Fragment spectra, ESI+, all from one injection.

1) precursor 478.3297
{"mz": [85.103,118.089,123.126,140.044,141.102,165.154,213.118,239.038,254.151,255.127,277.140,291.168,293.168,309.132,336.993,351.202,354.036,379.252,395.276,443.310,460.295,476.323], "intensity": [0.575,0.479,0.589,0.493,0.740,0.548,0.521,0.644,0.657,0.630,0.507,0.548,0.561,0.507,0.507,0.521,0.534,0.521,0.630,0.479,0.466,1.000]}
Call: Ion formula probably C24H49NO6P+. This scan alone may not settle the call. Retention 12.3 min.

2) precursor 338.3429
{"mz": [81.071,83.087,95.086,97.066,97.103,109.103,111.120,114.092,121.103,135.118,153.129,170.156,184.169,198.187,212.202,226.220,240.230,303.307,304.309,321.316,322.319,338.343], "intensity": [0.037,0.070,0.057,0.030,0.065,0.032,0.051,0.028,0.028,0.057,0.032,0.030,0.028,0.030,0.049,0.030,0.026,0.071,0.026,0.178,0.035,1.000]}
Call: Neutral losses: H2O + NH3 to 303.307. The ion is C22H44NO+. Retention 11.9 min.

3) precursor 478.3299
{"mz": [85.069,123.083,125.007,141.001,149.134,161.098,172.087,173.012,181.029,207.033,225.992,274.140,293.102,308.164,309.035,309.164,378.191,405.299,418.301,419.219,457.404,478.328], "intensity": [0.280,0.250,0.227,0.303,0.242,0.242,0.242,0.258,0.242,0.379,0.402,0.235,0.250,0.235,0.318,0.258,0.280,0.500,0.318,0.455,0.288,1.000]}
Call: Ion formula probably C24H49NO6P+. This scan alone may not settle the call. Retention 12.1 min.

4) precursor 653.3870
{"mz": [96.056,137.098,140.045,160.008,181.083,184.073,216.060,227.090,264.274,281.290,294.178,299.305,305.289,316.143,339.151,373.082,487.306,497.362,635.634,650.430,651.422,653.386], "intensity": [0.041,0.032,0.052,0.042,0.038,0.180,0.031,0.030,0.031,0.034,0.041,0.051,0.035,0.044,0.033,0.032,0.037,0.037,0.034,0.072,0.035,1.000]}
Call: No annotation. Retention 12.5 min.

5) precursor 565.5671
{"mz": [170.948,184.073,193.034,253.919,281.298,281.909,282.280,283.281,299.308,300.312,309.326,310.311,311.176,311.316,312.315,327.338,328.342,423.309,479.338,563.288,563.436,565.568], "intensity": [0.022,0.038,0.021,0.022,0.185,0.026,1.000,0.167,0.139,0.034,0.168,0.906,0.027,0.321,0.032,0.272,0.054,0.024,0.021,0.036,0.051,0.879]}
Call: [M+H]+ of C36H72N2O2; probably N-[2-(hexadecanoylamino)ethyl]octadecanamide, CCCCCCCCCCCCCCCCCC(=O)NCCNC(=O)CCCCCCCCCCCCCCC or a near isomer. Retention 12.3 min.
Chance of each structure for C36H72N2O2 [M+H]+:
  N-[2-(hexadecanoylamino)ethyl]octadecanamide, CCCCCCCCCCCCCCCCCC(=O)NCCNC(=O)CCCCCCCCCCCCCCC (72%)
  other (28%)

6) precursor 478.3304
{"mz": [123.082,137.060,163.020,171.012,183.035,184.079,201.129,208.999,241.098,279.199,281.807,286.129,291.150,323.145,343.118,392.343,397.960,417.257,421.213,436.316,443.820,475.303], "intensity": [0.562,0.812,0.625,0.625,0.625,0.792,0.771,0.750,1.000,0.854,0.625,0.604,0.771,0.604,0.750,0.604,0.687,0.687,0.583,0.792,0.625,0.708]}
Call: Ion formula probably C24H49NO6P+. This scan alone may not settle the call. Retention 12.0 min.

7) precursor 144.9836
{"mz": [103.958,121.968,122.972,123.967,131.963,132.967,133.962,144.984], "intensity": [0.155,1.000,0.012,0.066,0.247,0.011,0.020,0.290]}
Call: Ion formula probably C5H2N2NaS+. The call may need more than this one scan. Some main peaks are unassigned, so the spectrum may be mixed. Retention 11.9 min.

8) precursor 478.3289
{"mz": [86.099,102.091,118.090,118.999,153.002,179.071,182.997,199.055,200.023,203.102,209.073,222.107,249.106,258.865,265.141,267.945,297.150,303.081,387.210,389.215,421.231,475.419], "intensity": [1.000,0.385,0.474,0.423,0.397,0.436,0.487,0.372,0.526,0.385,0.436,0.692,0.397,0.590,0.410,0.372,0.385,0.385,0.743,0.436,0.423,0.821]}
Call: Ion formula probably C24H49NO6P+. Retention 12.1 min.

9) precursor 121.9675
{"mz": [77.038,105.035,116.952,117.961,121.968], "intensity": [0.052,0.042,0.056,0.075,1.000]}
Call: Reads as inorganic or metal-containing ion. This scan alone may not settle the call. Retention 11.9 min.

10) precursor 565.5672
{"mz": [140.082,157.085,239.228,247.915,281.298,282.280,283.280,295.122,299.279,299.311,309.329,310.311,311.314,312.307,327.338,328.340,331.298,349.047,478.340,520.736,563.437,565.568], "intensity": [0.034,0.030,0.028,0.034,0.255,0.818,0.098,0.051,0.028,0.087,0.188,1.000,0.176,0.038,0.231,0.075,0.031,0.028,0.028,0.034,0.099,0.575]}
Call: [M+H]+ of C36H72N2O2; probably N-[2-(hexadecanoylamino)ethyl]octadecanamide, CCCCCCCCCCCCCCCCCC(=O)NCCNC(=O)CCCCCCCCCCCCCCC or a near isomer. Likely class: Fatty Acyls. This scan alone may not settle the call. Retention 12.3 min.
Chance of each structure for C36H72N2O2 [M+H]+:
  N-[2-(hexadecanoylamino)ethyl]octadecanamide, CCCCCCCCCCCCCCCCCC(=O)NCCNC(=O)CCCCCCCCCCCCCCC (73%)
  other (27%)

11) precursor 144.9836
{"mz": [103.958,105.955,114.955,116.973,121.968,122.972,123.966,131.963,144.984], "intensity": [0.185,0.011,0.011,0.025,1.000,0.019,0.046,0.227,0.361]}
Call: Probably not a sample metabolite as such: chromium adduct ion, CrC2H7NO3+. This scan alone may not settle the call. Retention 12.4 min.

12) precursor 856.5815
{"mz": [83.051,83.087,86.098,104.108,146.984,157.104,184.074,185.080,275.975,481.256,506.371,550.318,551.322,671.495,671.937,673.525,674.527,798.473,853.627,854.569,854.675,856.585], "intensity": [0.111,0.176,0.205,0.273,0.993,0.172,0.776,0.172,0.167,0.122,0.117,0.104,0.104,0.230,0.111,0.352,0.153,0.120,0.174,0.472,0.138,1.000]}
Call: Ion formula probably C48H84NNaO8P+. This scan alone may not settle the call. Retention 12.0 min.

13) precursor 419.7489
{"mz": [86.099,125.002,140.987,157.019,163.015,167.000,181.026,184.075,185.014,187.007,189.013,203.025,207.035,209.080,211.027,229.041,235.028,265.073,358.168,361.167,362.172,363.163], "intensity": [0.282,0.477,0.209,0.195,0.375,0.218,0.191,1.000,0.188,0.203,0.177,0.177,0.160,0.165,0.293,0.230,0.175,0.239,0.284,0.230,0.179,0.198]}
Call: No annotation. Retention 12.1 min.

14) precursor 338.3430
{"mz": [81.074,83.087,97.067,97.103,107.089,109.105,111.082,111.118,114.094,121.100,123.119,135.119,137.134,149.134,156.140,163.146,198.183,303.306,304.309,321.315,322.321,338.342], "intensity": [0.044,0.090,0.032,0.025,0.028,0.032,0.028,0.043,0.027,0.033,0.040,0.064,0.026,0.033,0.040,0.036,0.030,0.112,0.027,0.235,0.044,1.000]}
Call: No annotation. Retention 12.0 min.

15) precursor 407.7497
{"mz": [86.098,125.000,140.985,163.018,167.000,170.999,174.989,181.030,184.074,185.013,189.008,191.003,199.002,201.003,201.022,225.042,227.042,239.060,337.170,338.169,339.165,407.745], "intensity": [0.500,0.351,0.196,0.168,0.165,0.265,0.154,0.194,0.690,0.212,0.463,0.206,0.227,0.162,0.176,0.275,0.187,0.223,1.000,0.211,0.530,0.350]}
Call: Unassigned. Retention 12.4 min.

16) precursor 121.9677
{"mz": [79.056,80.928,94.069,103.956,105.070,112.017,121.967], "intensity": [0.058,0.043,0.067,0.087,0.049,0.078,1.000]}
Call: Reads as inorganic or metal-containing ion. This scan alone may not settle the call. Retention 12.0 min.

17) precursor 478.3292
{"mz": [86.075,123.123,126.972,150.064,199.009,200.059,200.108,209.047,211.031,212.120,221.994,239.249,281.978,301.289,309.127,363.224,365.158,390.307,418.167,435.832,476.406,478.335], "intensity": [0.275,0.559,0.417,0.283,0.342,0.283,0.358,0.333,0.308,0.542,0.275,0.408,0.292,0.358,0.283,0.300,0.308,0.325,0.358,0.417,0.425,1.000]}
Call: Ion formula probably C24H49NO6P+. This scan alone may not settle the call. Retention 12.0 min.

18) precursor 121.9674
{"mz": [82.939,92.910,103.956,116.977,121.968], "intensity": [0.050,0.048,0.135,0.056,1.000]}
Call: Reads as inorganic or metal-containing ion. Retention 11.9 min.

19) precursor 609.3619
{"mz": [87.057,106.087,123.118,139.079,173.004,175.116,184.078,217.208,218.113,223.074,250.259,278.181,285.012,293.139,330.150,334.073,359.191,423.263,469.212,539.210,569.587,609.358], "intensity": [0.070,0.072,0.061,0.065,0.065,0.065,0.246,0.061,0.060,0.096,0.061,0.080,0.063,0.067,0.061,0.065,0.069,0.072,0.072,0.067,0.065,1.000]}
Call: Not annotated. Retention 12.0 min.

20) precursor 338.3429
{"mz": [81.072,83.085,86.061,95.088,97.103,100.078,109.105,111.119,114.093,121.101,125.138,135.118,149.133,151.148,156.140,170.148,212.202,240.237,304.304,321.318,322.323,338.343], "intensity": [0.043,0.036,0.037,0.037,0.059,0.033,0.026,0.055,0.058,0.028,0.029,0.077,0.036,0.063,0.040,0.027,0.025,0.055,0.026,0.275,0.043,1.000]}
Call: Likely the lipid FA 22:1 amide (C22H43NO, [M+H]+). Retention 12.5 min.

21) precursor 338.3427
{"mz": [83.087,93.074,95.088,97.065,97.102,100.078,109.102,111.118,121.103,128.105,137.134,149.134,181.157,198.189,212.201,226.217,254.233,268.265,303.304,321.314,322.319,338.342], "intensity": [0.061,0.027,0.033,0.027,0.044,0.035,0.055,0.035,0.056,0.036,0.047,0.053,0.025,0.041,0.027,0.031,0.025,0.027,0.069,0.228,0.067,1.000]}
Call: No confident match or formula. Retention 12.5 min.

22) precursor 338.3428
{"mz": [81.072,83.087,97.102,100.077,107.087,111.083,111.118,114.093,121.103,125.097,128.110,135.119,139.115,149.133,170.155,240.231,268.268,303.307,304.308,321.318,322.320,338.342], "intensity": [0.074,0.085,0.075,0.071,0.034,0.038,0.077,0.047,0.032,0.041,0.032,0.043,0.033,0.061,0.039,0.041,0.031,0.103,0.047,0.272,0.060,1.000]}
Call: Neutral losses: NH3 to 321.318, H2O + NH3 to 303.307. Tentative formulas, best first: C22H44NO+ (score 0.85, explains 56%). If right, neutral C22H43NO, [M+H]+. Retention 11.9 min.

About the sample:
Mass spectrometer: maXis 4G
Run type: blank
Project: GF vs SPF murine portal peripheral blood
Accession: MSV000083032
